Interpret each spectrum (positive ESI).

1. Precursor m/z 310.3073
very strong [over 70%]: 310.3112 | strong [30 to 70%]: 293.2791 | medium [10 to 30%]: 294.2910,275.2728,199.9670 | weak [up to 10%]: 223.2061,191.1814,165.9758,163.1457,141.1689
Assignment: Ion formula probably C20H40NO+. Elutes at 10.6 min.

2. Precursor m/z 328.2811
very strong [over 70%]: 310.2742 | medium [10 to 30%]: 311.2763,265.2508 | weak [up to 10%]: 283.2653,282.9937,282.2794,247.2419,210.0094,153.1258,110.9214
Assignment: Ion C19H38NO3+, likely [M+H]+ of C19H37NO3; structure open. Elutes at 7.0 min.
Peak formulas, by exact mass: 310.2742: C19H36NO2+ (H2O lost); 283.2653: C18H35O2+ (CH3NO lost); 282.2794: C18H36NO+ (CH2O2 lost); 265.2508: C18H33O+ (CH5NO2 lost); 247.2419: C18H31+ (CH7NO3 lost); 153.1258: C10H17O+ (C9H21NO2 lost)

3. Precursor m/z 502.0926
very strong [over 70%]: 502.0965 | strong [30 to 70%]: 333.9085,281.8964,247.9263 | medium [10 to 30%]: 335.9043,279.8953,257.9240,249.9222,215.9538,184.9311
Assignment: Likely inorganic or metal-containing ion. Elutes at 12.0 min.

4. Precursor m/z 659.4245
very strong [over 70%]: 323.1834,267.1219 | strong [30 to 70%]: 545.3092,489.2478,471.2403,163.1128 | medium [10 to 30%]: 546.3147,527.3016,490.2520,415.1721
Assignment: Ion formula probably C42H59O6+. A better scan would help confirm this. Much of the strong signal is not assigned to this ion. Elutes at 9.6 min.

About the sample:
Organism: Cyanobacteria
Acquired on: maXis
Preparation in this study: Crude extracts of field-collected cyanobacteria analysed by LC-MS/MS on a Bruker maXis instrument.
Method: maXis LC-MS/MS
Material: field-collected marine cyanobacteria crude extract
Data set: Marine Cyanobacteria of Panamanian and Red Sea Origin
